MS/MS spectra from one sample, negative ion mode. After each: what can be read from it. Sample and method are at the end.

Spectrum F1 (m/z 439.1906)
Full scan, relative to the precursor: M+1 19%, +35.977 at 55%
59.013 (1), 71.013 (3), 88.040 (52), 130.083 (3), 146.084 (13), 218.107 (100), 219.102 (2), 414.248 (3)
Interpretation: By mass alone: 88.040 C3H6NO2-. Ranked ion formulas (unconfirmed): C21H31N2O6S- (score 0.10, explains 94%); C24H28ClN4O2- (score 0.08, explains 89%). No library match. RT = 4.4 min

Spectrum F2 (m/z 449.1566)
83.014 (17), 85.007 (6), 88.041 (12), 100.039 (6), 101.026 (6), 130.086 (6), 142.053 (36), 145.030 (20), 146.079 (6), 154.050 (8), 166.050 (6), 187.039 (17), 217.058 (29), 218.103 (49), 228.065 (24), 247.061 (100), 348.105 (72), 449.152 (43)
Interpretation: By mass alone: 88.041 C3H6NO2-, 83.014 C4H3O2-. Formula: undetermined. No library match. RT = 4.5 min

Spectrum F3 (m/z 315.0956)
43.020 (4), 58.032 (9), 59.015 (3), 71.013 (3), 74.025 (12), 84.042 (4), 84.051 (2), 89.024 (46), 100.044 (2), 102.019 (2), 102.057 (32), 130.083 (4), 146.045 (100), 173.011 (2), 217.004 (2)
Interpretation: Composition C10H19O11-; not identified further. Another ion of the same compound would help confirm this. Some main peaks are unassigned, so the spectrum may be mixed. RT = 4.4 min

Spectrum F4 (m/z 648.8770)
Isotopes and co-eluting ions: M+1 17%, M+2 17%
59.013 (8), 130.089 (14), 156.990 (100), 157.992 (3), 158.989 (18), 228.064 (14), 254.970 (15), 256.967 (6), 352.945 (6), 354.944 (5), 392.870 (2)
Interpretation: Reads as salt cluster ion (C11H13O18Na6K2-). RT = 4.3 min

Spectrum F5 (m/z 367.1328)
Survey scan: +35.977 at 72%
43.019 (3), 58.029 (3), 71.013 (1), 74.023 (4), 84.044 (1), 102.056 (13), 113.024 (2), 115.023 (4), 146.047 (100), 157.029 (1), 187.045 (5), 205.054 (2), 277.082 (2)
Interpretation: By mass alone: 102.056 C4H8NO2-. Ranked ion formulas (unconfirmed): C17H23N2O5S- (score 0.31, explains 100%). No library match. RT = 4.5 min

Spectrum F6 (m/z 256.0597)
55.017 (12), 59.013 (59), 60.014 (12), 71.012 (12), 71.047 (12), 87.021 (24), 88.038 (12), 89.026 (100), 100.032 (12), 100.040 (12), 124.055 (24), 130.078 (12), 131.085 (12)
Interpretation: Tentative composition C8H15ClNO6-. Likely class: Organooxygen compounds. This scan alone may not settle the call. RT = 4.4 min

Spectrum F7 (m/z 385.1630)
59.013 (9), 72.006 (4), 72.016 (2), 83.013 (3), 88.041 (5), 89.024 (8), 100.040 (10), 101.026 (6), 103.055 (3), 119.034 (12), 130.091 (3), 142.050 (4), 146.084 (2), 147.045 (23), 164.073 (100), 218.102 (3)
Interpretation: Peaks explained: 147.045 C9H7O2-, 119.034 C4H7O4-, 100.040 C4H6NO2-, 59.013 C2H3O2-. Tentative composition C17H25N2O8-. Some main peaks are unassigned, so the spectrum may be mixed. RT = 4.4 min

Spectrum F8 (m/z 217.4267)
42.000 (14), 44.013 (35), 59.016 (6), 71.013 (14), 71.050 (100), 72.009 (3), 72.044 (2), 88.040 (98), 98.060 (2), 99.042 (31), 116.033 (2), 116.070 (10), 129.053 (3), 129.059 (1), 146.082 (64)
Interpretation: Formula: undetermined. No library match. The spectrum may be mixed. RT = 4.5 min

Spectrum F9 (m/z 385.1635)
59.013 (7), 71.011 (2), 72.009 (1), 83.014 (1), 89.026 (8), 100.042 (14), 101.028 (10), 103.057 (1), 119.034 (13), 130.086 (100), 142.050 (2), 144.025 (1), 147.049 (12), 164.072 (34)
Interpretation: By mass alone: 100.042 C4H6NO2-, 59.013 C2H3O2-. Formula: undetermined. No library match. RT = 4.4 min

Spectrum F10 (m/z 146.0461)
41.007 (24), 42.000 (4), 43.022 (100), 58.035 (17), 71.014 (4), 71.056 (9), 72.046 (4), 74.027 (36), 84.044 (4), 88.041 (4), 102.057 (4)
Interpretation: Fragment formulas: 84.044 C4H6NO-, 72.046 C3H6NO-, 71.014 C3H3O2-, 42.000 CNO-. Composition C5H8NO4-; not identified further. May be an in-source fragment. Some main peaks are unassigned, so the spectrum may be mixed. RT = 4.5 min

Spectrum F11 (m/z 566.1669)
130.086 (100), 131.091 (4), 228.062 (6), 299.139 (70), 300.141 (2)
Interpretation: Ranked ion formulas (unconfirmed): C33H28NO6S- (score 0.11, explains 100%). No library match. RT = 4.4 min

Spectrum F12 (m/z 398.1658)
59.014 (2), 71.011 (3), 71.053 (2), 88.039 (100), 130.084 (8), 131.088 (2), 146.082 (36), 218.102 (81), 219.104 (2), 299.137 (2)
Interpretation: Losses from the precursor: C6H12O6 to 218.102. By mass alone: 146.082 C6H12NO3-. Formula: undetermined. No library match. RT = 4.5 min

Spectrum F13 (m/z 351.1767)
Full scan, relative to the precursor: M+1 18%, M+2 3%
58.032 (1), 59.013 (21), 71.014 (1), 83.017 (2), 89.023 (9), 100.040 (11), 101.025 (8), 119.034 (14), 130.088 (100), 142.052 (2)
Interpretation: Assigned ions: 130.088 C6H12NO2-, 59.013 C2H3O2-. Tentative composition C14H27N2O8-. RT = 4.4 min

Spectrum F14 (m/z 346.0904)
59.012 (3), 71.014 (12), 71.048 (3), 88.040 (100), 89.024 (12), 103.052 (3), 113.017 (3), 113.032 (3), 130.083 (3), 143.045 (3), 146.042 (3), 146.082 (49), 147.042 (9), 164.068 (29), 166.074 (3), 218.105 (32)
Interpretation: Tentative composition C11H21ClNO9-. Another ion of the same compound would help confirm this. RT = 4.4 min

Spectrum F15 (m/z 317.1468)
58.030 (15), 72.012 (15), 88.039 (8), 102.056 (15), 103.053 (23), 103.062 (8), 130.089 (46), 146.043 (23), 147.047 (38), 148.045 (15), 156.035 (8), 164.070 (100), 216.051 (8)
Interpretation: By mass alone: 102.056 C4H8NO2-, 58.030 C2H4NO-. Formula: undetermined. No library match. RT = 4.4 min

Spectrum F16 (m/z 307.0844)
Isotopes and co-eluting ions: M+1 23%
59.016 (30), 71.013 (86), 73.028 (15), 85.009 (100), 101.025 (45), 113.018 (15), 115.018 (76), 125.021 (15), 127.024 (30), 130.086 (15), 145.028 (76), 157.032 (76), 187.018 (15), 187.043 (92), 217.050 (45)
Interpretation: Tentative composition C12H19O7S-. The call may need more than this one scan. RT = 4.5 min.
Chance of each structure for C12H20O7S [M-H]-: 0.09 11-sulfooxy-9,10-dihydrojasmonic acid, CC(CCCC1C(=O)CCC1CC(=O)O)OS(=O)(=O)O | 0.03 12-sulfooxy-9,10-dihydrojasmonic acid, O=C(O)CC1CCC(=O)C1CCCCCOS(=O)(=O)O | 0.88 none of these

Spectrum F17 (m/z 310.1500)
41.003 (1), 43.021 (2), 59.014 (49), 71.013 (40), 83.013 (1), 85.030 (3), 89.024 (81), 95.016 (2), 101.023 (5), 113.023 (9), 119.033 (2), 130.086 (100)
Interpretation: Losses from the precursor: C6H12O6 to 130.086. Peaks explained: 130.086 C6H12NO2-, 89.024 C3H5O3-, 59.014 C2H3O2-. Tentative composition C12H24NO8-. RT = 4.4 min

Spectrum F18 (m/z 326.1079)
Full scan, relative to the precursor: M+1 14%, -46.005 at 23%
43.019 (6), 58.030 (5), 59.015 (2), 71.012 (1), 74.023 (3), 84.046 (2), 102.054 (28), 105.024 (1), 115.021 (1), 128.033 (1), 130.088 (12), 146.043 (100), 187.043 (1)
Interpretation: Losses from the precursor: C6H12O6 to 146.043. Tentative composition C11H20NO10-. Another ion of the same compound would help confirm this. RT = 4.5 min

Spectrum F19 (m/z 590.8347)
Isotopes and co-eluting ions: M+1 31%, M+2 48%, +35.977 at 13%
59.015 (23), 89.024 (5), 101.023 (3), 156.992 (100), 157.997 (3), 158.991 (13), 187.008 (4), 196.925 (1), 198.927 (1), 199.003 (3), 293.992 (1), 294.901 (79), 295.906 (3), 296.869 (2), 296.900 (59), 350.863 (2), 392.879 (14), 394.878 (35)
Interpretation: Reads as salt cluster ion (C5H9O19S2Na5K-). RT = 4.3 min

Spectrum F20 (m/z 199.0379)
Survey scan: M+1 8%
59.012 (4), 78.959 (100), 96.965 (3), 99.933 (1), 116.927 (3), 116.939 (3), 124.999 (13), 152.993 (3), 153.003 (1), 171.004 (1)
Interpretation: Composition C5H12O6P-; not identified further. This scan alone may not settle the call. RT = 4.5 min

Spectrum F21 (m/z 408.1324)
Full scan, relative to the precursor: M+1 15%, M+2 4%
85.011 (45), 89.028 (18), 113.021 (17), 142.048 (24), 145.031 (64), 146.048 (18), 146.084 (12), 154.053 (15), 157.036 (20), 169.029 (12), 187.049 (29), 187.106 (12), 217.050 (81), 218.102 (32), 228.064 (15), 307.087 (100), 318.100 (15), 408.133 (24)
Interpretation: Formula: undetermined. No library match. RT = 4.5 min

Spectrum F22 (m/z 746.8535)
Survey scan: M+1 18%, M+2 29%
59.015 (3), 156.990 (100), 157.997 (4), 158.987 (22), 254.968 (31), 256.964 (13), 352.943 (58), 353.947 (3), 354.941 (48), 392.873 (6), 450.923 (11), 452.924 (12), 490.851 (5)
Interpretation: Reads as salt cluster ion (C11H16O22PNa6K2-). RT = 4.3 min

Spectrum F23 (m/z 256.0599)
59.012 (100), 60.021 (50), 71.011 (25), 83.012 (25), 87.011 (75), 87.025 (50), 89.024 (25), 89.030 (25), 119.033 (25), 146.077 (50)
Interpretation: Tentative composition C8H15ClNO6-. This scan alone may not settle the call. Some main peaks are unassigned, so the spectrum may be mixed. RT = 4.4 min

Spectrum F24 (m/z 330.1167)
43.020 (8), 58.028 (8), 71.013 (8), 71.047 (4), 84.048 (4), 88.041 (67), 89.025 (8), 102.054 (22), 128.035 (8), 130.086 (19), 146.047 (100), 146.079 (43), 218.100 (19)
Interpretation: By mass alone: 88.041 C3H6NO2-, 71.013 C3H3O2-, 43.020 C2H3O-. Formula: undetermined. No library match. RT = 4.5 min

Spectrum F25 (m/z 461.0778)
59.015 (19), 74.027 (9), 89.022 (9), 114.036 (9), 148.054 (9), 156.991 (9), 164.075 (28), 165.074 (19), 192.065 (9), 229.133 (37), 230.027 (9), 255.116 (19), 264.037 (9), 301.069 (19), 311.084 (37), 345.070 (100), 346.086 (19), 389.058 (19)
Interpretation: By mass alone: 59.015 C2H3O2-. Ranked ion formulas (unconfirmed): C19H17N4O8S- (score 0.11, explains 89%). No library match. RT = 4.4 min

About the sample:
Organism: Homo sapiens
MS platform: ABI Sciex 6600 TripleTOF
Study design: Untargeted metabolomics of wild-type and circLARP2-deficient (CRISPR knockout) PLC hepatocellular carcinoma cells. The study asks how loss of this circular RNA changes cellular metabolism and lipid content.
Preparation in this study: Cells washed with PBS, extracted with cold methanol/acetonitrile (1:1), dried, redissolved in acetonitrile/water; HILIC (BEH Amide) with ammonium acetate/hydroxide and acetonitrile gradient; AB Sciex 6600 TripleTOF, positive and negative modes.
Genotype: circLARP2 knockout
Strain: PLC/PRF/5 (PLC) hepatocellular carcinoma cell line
Material: Cultured cells
This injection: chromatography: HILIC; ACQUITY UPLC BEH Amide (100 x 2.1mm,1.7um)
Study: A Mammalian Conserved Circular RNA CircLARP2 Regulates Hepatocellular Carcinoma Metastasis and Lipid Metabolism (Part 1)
